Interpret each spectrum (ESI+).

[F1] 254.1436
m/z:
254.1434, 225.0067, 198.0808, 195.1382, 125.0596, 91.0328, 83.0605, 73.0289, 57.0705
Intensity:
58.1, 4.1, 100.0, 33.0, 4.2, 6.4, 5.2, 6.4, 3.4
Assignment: [M+H]+ of C11H19N5S; probably Irgarol, CSc1nc(NC2CC2)nc(NC(C)(C)C)n1 or a near isomer. Likely class: Triazines. tR 269 s.
Fragment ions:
  m/z 254.1434 C11H20N5S+ precursor
  m/z 198.0808 C7H12N5S+ (C4H8 lost)
  m/z 91.0328 C2H7N2S+
  m/z 83.0605 C4H7N2+
Ranked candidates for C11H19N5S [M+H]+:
  Irgarol, CSc1nc(NC2CC2)nc(NC(C)(C)C)n1 0.25
  C=CCNc1nc(NC(C)(C)C)nc(SC)n1 (in silico) 0.06
  other 0.69

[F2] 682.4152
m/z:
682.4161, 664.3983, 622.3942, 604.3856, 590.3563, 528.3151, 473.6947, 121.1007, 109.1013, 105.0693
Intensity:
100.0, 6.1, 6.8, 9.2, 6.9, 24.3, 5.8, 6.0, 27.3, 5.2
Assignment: Ion formula C42H58NaO6+; adduct and structure open. The selected precursor is its M+1 isotope peak. tR 475 s.

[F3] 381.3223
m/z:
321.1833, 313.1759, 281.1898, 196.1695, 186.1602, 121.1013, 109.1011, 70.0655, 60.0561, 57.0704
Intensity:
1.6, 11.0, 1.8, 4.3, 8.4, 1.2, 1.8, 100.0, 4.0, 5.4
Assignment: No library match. Tentative formulas, best first: C21H41N4O2+, score 0.70. If right, neutral C21H40N4O2, [M+H]+. Under C21H41N4O2+: peaks explained: 196.1695 C12H22NO+, 186.1602 C9H20N3O+, 70.0655 C4H8N+, 57.0704 C4H9+. tR 369 s.

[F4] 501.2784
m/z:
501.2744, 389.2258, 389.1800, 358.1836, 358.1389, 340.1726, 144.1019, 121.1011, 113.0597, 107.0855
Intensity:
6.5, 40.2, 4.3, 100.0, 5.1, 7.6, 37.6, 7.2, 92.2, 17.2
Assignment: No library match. Tentative formulas, best first: C28H41N2O4S+, score 0.67. If right, neutral C28H40N2O4S, [M+H]+. Under C28H41N2O4S+: fragment formulas: 389.2258 C22H33N2O2S+, 358.1836 C21H28NO2S+, 340.1726 C21H26NOS+, 144.1019 C7H14NO2+, 121.1011 C9H13+, 113.0597 C6H9O2+, 107.0855 C8H11+. tR 424 s.

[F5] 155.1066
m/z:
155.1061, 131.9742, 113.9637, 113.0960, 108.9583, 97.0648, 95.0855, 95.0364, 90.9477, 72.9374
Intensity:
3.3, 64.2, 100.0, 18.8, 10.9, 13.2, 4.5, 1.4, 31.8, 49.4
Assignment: Likely formula C9H14O2 ([M+H]+, ion C9H15O2+). Some main peaks are unassigned, so the spectrum may be mixed. tR 478 s.

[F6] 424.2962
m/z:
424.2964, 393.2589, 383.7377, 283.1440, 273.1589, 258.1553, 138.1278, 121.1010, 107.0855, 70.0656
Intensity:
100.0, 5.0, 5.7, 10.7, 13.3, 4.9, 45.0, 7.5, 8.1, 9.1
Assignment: Ion formula probably C26H38N3O2+. tR 248 s.
Fragment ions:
  m/z 424.2964 C26H38N3O2+ precursor
  m/z 283.1440 C17H19N2O2+
  m/z 138.1278 C9H16N+
  m/z 121.1010 C9H13+
  m/z 107.0855 C8H11+
  m/z 70.0656 C4H8N+

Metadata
Source given for the study: environmental samples
MS platform: Q Exactive
Method: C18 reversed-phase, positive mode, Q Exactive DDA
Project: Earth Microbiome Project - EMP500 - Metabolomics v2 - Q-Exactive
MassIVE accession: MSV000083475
